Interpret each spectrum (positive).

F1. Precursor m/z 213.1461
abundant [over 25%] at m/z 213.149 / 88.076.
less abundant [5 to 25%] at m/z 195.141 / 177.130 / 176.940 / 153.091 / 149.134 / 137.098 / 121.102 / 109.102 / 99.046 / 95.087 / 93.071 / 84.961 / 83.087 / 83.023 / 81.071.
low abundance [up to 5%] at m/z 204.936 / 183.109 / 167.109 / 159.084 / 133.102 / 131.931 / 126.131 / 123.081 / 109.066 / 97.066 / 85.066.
No confident match or formula. Observed at 3.5 min.

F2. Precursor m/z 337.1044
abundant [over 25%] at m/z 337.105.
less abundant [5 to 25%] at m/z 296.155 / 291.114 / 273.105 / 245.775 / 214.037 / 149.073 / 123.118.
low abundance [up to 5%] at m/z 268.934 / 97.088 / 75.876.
Tentative composition C16H13N6O3+. This scan alone may not settle the call. Observed at 3.6 min.

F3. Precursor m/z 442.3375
abundant [over 25%] at m/z 175.133 [C9H19O3+] / 133.065 [C9H9O+] / 117.091 [C6H13O2+] / 89.060 [C4H9O2+].
less abundant [5 to 25%] at m/z 425.316 / 233.179 / 181.085 / 177.114 / 140.070 / 133.087 / 123.118 [C9H15+] / 123.043 / 103.077 / 102.093 / 87.045 [C4H7O2+].
low abundance [up to 5%] at m/z 426.320 / 358.932 / 279.166 / 202.110 / 186.040 / 176.138 / 154.006 / 131.006 / 118.095 / 92.868 / 81.071.
[M+NH4]+ of C21H44O8; a weak lead is PPG (7), CC(O)COC(C)COC(C)COC(C)COC(C)COC(C)COC(C)CO or something close to it. Another ion of the same compound would help confirm this. Observed at 3.6 min.

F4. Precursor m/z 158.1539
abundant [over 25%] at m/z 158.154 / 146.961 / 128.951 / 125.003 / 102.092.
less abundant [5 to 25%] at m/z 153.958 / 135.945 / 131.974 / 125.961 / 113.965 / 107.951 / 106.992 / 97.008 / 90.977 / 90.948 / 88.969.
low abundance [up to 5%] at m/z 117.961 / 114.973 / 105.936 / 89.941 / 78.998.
Tentative composition C9H20NO+. Some main peaks are unassigned, so the spectrum may be mixed. Observed at 3.4 min.

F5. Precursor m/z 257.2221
abundant [over 25%] at m/z 240.196 [C14H26NO2+] / 140.068.
less abundant [5 to 25%] at m/z 241.199 / 240.173 / 194.191 [C13H24N+] / 185.131 / 177.166 / 143.120 / 123.118 [C9H15+] / 121.103 / 95.087 / 81.071 [C6H9+].
Likely formula C14H28N2O2 ([M+H]+, ion C14H29N2O2+). Class: Fatty Acyls. This scan alone may not settle the call. Observed at 3.6 min.
Possible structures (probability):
  tetradecanediamide, NC(=O)CCCCCCCCCCCCC(N)=O as [M+H]+, p=40%
  13-cyanotridecanoic acid, N#CCCCCCCCCCCCCC(=O)O as [M+NH4]+, p=6%
  something else, p=54%

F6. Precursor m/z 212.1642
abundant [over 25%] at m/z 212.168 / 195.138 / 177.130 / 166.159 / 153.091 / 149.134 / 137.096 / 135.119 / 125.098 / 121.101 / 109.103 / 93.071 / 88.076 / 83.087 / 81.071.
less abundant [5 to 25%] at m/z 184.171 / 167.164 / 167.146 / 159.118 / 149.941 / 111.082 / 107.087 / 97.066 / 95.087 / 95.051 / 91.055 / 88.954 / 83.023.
Neutral losses: NH3 to 195.138, CH2O2 to 166.159, C3H9N to 153.091, C3H9NO2 to 121.101. Small ions: 166.159 C11H20N+, 121.101 C9H13+, 88.076 C4H10NO+. Observed at 3.4 min.

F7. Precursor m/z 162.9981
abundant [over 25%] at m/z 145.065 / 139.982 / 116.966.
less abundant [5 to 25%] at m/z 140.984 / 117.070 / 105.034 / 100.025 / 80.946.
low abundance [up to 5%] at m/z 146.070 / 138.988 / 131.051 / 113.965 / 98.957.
Reads as inorganic or metal-containing ion. Observed at 3.6 min.

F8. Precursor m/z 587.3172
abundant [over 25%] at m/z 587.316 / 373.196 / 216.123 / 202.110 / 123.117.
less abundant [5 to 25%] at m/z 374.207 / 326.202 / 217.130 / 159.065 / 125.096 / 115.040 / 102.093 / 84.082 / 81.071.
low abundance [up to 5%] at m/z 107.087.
Small ions: 125.096 C8H13O+, 123.117 C9H15+. Observed at 3.6 min.

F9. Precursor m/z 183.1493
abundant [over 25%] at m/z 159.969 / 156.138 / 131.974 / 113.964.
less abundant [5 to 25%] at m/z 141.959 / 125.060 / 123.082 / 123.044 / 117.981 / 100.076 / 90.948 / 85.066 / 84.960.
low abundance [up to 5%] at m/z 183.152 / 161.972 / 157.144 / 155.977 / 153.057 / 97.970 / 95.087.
Tentative composition C10H19N2O+. This scan alone may not settle the call. Some main peaks are unassigned, so the spectrum may be mixed. Observed at 3.4 min.

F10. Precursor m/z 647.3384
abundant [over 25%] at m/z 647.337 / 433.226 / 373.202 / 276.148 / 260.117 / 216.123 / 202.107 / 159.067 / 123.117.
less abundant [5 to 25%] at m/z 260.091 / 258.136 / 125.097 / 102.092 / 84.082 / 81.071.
Small ions: 159.067 C8H7N4+, 125.097 C8H13O+, 123.117 C9H15+, 102.092 C5H12NO+. Observed at 3.3 min.

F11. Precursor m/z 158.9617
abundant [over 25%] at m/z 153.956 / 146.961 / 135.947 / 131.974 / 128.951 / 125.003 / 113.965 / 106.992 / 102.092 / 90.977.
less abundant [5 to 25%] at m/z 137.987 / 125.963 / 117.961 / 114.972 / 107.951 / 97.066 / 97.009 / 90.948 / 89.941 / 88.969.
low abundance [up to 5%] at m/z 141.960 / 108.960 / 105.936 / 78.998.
Reads as inorganic or metal-containing ion. Observed at 3.4 min.

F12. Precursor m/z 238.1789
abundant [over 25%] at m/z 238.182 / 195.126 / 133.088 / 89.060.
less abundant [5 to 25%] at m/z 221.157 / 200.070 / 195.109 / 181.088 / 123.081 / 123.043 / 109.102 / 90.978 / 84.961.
Small ions: 89.060 C4H9O2+. Possible markers: 89.060 (polyethylene glycol unit). Observed at 3.5 min.

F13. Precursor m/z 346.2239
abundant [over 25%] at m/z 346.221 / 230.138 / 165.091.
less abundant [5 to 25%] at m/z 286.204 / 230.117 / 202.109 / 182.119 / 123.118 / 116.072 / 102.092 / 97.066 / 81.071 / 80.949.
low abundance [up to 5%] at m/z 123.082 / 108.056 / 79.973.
Tentative composition C17H32NO6+. This scan alone may not settle the call. Observed at 3.5 min.

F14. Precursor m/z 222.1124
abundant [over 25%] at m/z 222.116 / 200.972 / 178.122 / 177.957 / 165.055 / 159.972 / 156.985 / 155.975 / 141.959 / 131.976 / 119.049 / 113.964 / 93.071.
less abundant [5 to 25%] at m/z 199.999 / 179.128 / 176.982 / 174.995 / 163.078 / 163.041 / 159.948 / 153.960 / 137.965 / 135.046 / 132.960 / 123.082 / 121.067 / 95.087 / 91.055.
Neutral losses: CO2 to 178.122, C5H7NO3 to 93.071. Observed at 3.6 min.

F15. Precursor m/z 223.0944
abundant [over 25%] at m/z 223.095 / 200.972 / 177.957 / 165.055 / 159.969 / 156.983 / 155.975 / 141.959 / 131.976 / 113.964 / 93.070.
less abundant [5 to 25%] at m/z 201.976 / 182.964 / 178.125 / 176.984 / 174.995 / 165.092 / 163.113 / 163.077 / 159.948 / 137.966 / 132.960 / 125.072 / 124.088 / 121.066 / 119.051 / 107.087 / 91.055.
Likely formula C10H16O4 ([M+Na]+, ion C10H16NaO4+). Some main peaks are unassigned, so the spectrum may be mixed. Observed at 3.5 min.

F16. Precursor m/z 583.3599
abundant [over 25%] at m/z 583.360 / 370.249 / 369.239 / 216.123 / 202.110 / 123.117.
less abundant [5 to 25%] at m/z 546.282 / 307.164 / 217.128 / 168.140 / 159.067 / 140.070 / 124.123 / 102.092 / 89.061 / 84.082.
Small ions: 159.067 C8H7N4+, 123.117 C9H15+. Observed at 3.4 min.

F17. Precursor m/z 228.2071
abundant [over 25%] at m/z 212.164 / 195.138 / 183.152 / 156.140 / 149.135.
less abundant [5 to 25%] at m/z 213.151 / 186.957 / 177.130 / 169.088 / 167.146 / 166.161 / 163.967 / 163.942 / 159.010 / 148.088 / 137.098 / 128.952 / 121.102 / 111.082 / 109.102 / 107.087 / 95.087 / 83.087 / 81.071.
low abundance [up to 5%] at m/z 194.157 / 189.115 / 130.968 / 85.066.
Tentative composition C12H26N3O+. This spectrum alone may not be enough to confirm it. Observed at 3.5 min.

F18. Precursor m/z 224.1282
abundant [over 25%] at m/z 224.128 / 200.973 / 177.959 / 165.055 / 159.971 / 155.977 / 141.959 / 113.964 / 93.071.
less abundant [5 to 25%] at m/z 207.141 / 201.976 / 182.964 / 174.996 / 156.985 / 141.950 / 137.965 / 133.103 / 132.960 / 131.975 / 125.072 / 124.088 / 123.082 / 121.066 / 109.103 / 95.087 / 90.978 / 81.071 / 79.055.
Tentative composition C12H18NO3+. Another ion of the same compound would help confirm this. Some main peaks are unassigned, so the spectrum may be mixed. Observed at 3.5 min.

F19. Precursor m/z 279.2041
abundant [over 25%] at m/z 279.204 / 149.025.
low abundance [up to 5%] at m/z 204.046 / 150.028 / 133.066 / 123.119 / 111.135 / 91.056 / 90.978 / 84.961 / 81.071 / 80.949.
Composition C14H28N2NaO2+; not identified further. Another ion of the same compound would help confirm this. Observed at 3.6 min.

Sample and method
Listed for the study as a whole: Homo sapiens, environmental samples
Instrument: Orbitrap (Q-Exactive)
Study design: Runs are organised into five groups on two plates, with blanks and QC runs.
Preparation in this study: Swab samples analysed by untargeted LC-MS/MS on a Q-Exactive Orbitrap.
Material: swab
